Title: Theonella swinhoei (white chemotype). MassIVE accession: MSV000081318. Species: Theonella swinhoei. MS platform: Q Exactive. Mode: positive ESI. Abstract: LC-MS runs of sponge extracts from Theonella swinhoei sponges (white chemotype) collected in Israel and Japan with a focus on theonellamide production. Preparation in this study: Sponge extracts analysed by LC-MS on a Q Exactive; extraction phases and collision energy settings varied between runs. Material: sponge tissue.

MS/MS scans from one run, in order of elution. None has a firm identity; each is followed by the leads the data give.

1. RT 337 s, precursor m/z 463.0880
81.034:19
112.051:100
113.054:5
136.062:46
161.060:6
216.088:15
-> Small ions: 136.062 C5H6N5+, 112.051 C4H6N3O+, 81.034 C5H5O+. Formula: undetermined. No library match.

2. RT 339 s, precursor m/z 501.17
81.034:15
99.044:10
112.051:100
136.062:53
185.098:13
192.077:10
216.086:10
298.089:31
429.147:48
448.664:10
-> Small ions: 112.051 C4H6N3O+, 99.044 C5H7O2+, 81.034 C5H5O+. Formula: undetermined. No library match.

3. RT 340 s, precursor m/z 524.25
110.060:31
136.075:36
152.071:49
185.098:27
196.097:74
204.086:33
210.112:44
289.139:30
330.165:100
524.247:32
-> Small ions: 152.071 C8H10NO2+, 110.060 C6H8NO+. Formula: undetermined. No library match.

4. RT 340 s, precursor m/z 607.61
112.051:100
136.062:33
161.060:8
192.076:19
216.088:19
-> Small ions: 136.062 C5H6N5+, 112.051 C4H6N3O+. Formula: undetermined. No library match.

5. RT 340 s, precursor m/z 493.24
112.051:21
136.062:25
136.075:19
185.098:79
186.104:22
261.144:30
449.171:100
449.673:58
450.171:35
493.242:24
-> Small ions: 136.062 C5H6N5+, 112.051 C4H6N3O+. Formula: undetermined. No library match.

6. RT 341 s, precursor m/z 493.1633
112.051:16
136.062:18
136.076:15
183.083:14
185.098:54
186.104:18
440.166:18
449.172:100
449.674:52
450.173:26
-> Small ions: 136.076 C8H10NO+, 136.062 C5H6N5+, 112.051 C4H6N3O+. Formula: undetermined. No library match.

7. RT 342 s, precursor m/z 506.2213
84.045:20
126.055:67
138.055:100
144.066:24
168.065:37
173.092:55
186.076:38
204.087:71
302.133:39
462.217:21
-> Small ions: 173.092 C7H13N2O3+, 144.066 C6H10NO3+, 126.055 C6H8NO2+. Formula: undetermined. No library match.

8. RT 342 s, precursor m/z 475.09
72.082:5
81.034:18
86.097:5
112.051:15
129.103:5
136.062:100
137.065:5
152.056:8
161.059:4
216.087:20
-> Small ions: 112.051 C4H6N3O+, 86.097 C5H12N+, 81.034 C5H5O+. Formula: undetermined. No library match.

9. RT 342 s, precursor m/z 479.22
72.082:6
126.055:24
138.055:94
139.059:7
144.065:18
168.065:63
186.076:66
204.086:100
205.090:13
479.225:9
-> Small ions: 144.065 C6H10NO3+, 126.055 C6H8NO2+. Formula: undetermined. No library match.

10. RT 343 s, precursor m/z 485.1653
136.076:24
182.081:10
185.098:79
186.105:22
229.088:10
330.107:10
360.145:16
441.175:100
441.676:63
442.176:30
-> Small ions: 136.076 C8H10NO+. Formula: undetermined. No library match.

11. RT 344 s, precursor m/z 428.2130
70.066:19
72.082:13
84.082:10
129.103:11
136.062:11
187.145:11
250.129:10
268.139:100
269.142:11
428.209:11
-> Small ions: 136.062 C5H6N5+, 129.103 C6H13N2O+, 84.082 C5H10N+, 70.066 C4H8N+. Formula: undetermined. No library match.

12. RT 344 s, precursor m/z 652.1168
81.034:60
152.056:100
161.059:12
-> Small ions: 81.034 C5H5O+. Formula: undetermined. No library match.

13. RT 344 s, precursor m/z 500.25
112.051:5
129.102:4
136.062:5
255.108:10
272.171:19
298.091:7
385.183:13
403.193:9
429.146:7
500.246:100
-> Small ions: 136.062 C5H6N5+, 129.102 C6H13N2O+, 112.051 C4H6N3O+. Formula: undetermined. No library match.

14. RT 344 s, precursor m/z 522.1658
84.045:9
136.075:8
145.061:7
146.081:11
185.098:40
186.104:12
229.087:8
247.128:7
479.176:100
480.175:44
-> Small ions: 146.081 C6H12NO3+, 145.061 C5H9N2O3+, 84.045 C4H6NO+. Formula: undetermined. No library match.

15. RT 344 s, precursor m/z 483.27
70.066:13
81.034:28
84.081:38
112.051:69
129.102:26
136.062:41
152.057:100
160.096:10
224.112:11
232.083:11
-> Small ions: 136.062 C5H6N5+, 129.102 C6H13N2O+, 112.051 C4H6N3O+, 84.081 C5H10N+, 81.034 C5H5O+, 70.066 C4H8N+. Formula: undetermined. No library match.
